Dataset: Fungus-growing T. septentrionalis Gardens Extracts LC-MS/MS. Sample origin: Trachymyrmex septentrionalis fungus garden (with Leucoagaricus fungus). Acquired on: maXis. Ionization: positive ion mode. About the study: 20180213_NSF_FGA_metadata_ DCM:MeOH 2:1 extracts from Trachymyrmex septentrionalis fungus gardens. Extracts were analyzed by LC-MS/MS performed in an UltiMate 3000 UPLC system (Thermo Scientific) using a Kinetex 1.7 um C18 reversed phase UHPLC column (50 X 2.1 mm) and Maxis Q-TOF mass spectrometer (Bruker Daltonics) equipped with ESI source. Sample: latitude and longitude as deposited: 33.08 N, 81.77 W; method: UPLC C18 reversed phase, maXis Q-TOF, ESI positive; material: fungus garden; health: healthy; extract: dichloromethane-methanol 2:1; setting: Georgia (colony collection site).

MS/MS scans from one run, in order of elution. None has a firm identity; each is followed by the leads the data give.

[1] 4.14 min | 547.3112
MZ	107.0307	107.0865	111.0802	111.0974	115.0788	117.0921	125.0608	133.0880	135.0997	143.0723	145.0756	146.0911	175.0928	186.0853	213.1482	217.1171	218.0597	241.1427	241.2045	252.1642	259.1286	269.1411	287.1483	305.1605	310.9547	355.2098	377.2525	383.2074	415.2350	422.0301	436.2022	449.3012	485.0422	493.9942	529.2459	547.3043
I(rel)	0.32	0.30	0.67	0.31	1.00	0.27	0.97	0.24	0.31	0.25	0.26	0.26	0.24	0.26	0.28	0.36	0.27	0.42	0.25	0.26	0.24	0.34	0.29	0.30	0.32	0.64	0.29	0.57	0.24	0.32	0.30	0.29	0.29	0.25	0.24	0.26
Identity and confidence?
By mass alone: 125.0608 C7H9O2+, 117.0921 C6H13O2+, 107.0865 C8H11+.

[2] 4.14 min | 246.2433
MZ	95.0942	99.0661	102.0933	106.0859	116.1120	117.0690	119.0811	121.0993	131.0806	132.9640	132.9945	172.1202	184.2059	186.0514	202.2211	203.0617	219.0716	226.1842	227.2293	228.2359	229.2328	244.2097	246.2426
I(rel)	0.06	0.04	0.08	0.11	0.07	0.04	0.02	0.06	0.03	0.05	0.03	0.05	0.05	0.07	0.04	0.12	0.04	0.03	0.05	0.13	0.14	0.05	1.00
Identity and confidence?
The ion is C14H32NO2+. This scan alone may not settle the call.

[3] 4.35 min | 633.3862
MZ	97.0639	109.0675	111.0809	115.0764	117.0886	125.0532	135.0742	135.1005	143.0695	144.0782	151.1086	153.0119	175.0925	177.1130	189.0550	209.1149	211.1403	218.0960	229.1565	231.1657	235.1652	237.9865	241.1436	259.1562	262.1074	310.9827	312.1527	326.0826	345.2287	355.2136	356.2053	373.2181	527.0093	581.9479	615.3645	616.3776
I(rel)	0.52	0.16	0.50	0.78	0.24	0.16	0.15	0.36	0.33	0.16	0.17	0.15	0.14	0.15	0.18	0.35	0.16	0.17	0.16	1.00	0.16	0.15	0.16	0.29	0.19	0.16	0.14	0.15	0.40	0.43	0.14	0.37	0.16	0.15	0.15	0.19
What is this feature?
By mass alone: 135.1005 C6H15O3+, 115.0764 C6H11O2+.

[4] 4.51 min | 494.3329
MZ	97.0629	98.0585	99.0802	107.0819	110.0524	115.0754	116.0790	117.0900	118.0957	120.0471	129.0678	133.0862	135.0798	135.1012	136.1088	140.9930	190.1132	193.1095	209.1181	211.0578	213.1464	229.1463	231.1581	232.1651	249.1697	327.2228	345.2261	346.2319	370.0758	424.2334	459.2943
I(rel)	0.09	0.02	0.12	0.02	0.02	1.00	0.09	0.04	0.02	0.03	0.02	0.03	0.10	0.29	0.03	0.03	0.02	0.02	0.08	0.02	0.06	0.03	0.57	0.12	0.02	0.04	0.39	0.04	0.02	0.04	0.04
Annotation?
Tentatively 2,2-bis(6-hydroxyhexanoyloxymethyl)butyl 6-hydroxyhexanoate, CCC(COC(=O)CCCCCO)(COC(=O)CCCCCO)COC(=O)CCCCCO or a related isomer (C24H44O9, [M+NH4]+). Class: Fatty Acyls. Estimated probability 0.52.
Annotated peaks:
99.0802 = C6H11O+
115.0754 = C6H11O2+
117.0900 = C6H13O2+
135.0798 = C9H11O+
135.1012 = C6H15O3+
209.1181 = C12H17O3+
231.1581 = C12H23O4+
345.2261 = C18H33O6+ (loss of C6H15NO3)
Structure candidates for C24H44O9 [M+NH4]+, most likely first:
2,2-bis(6-hydroxyhexanoyloxymethyl)butyl 6-hydroxyhexanoate, CCC(COC(=O)CCCCCO)(COC(=O)CCCCCO)COC(=O)CCCCCO: 0.41
other: 0.59

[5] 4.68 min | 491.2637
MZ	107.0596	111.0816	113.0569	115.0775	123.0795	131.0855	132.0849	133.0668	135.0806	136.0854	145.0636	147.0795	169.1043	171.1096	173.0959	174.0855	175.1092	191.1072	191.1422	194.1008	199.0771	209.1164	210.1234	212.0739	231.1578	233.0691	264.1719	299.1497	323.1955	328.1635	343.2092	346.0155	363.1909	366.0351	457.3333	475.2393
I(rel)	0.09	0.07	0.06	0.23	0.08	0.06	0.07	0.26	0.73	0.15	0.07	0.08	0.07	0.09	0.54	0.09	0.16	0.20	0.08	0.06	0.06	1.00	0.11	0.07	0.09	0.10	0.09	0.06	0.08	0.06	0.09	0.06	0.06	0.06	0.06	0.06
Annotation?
Ion formula probably C27H39O8+. Estimated probability 0.57.
Annotated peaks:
111.0816 = C7H11O+
123.0795 = C8H11O+
131.0855 = C10H11+
135.0806 = C9H11O+
147.0795 = C10H11O+
173.0959 = C12H13O+
191.1072 = C12H15O2+
191.1422 = C13H19O+
209.1164 = C12H17O3+
231.1578 = C12H23O4+
299.1497 = C15H23O6+ (loss of C12H16O2)
343.2092 = C18H31O6+ (loss of C9H8O2)

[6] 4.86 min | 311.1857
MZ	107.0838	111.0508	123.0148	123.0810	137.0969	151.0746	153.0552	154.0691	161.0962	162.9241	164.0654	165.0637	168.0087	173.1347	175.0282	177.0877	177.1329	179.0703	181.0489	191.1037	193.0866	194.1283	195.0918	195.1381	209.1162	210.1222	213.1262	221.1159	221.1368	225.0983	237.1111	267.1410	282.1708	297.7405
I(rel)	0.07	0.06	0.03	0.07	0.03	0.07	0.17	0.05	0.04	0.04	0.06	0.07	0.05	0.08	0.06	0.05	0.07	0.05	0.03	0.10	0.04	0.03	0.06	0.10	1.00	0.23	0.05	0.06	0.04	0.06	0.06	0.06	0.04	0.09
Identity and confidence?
Ion C17H27O5+, likely [M+H]+ of C17H26O5; structure open. Estimated probability 0.76.
Annotated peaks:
123.0810 = C8H11O+ (loss of C9H16O4)
151.0746 = C9H11O2+ (loss of C8H16O3)
153.0552 = C8H9O3+ (loss of C9H18O2)
161.0962 = C11H13O+ (loss of C6H14O4)
179.0703 = C10H11O3+ (loss of C7H16O2)
195.1381 = C12H19O2+ (loss of C5H8O3)
209.1162 = C12H17O3+ (loss of C5H10O2)
213.1262 = C15H17O+ (loss of C2H10O4)
221.1159 = C13H17O3+ (loss of C4H10O2)
237.1111 = C13H17O4+ (loss of C4H10O)
Structure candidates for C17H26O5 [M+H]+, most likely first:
COCCCOc1cc(CC(C(=O)O)C(C)C)ccc1OC: 0.14
other: 0.86

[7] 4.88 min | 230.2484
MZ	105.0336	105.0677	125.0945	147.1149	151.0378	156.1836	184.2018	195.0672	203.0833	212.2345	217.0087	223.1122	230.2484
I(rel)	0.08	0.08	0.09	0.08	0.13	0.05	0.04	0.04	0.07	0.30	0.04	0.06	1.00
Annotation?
Ion formula probably C14H32NO+. This scan alone may not settle the call.

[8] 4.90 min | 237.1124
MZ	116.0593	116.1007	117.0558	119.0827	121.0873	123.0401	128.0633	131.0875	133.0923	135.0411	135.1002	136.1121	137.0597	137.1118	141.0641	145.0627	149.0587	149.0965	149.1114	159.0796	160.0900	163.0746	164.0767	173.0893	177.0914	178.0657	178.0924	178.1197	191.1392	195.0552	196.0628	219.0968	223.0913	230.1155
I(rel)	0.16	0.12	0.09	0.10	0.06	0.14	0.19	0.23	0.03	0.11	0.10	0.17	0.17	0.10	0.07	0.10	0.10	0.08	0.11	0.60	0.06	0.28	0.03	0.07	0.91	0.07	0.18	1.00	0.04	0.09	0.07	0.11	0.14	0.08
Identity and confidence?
Ion C13H17O4+, likely [M+H]+ of C13H16O4; structure open. Some main peaks are unassigned, so the spectrum may be mixed.

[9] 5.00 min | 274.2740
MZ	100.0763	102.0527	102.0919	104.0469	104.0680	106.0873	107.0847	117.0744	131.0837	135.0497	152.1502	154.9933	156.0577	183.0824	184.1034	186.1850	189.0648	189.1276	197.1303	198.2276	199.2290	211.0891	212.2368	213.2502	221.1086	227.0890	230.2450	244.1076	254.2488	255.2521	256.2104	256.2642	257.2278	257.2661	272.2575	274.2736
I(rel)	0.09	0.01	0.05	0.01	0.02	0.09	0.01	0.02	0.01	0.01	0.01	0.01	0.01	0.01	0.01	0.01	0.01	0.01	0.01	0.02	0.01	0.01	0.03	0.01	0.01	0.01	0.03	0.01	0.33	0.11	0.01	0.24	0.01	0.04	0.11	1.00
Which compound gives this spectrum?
The ion is C16H36NO2+.

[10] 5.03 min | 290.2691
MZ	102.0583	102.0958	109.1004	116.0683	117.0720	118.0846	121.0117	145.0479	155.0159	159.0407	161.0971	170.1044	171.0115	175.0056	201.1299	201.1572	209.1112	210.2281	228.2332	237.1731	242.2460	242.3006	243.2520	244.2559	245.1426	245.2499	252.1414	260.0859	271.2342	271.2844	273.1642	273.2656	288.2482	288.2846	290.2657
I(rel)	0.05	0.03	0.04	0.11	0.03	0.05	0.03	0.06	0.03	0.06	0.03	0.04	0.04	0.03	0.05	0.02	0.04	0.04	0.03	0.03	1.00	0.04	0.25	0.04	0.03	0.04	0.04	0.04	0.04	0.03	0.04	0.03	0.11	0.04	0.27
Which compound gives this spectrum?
Ion formula probably C16H36NO3+. This scan alone may not settle the call.

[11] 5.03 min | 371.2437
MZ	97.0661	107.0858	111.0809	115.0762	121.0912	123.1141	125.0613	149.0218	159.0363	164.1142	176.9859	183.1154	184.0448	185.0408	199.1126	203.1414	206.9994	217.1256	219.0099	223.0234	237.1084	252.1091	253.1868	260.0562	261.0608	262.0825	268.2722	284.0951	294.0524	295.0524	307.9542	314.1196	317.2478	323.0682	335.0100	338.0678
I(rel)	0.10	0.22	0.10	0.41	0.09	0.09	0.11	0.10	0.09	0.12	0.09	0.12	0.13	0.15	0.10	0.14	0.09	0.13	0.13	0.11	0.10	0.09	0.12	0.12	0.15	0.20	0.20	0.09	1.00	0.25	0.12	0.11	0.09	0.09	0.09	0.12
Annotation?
By mass alone: 115.0762 C6H11O2+, 107.0858 C8H11+, 97.0661 C6H9O+.

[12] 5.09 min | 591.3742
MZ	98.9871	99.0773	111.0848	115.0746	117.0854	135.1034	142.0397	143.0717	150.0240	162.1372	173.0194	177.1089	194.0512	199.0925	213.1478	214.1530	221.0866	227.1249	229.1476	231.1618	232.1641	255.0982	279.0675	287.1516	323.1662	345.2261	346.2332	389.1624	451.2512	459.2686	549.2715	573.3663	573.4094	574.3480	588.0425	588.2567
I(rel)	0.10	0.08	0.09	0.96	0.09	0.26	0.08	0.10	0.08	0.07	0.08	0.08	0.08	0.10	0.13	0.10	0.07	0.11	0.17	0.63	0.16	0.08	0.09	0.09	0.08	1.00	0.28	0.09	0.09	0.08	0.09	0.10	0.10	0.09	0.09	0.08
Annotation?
Precursor loses H2O to 573.3663. Tentative formulas, best first: C31H51N4O7+ 0.56. The first would be C31H50N4O7 as [M+H]+. If C31H51N4O7+: assigned ions: 574.3480 C31H48N3O7+, 573.3663 C31H49N4O6+, 451.2512 C28H35O5+, 389.1624 C21H25O7+, 346.2332 C16H32N3O5+, 323.1662 C21H23O3+, 287.1516 C15H19N4O2+, 255.0982 C11H15N2O5+, 231.1618 C13H19N4+, 227.1249 C7H19N2O6+, 221.0866 C6H13N4O5+, 213.1478 C12H21O3+, 199.0925 C5H15N2O6+, 173.0194 C5H5N2O5+, 143.0717 C7H11O3+, 115.0746 C6H11O2+.

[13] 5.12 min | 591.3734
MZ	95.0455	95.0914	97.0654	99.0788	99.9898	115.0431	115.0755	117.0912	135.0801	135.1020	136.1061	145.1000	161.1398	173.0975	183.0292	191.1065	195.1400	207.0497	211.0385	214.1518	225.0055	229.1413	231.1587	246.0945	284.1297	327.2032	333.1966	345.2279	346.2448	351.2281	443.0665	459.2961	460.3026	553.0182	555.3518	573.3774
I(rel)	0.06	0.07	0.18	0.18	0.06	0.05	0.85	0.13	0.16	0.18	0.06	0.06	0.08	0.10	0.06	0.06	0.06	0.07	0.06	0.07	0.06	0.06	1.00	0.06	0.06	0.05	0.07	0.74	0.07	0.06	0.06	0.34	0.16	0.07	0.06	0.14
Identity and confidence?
By mass alone: 161.1398 C6H17N4O+, 135.1020 C6H15O3+.

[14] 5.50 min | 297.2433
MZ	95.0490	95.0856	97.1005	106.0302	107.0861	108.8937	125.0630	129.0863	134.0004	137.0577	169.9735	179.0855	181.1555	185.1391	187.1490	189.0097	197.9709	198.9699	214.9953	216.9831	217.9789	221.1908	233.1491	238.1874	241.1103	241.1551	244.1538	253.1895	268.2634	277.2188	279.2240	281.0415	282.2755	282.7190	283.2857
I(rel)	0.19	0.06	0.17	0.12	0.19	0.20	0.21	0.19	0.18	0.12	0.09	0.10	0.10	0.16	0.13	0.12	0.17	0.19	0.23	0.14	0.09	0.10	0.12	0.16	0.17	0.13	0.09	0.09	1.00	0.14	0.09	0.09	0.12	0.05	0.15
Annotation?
By mass alone: 107.0861 C8H11+, 97.1005 C7H13+, 95.0856 C7H11+.

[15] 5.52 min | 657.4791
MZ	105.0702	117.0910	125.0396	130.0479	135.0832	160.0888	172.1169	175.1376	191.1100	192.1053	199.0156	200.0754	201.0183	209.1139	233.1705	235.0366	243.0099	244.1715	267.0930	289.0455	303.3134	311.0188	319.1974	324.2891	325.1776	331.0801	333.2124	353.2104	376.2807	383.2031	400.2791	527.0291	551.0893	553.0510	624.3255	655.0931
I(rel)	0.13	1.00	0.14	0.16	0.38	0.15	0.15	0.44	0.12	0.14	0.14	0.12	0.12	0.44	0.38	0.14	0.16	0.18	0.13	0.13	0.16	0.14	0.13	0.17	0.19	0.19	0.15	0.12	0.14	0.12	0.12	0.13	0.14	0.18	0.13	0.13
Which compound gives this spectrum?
Ion formula probably C33H69O12+. Another ion of the same compound would help confirm this. Some main peaks are unassigned, so the spectrum may be mixed.
